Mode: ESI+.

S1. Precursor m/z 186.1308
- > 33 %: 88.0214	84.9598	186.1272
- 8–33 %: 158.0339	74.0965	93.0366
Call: C10H20NS+; most likely C10H19NS as [M+H]+. No structure assigned. Retention time: 232 s.

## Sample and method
Acquired on: Q Exactive
Sample: run type: blank; method: C18 reversed-phase UHPLC, Q Exactive, positive mode
Dataset: SEED - Rat Cecum
Keywords: SEED, CMI, rat, cecum
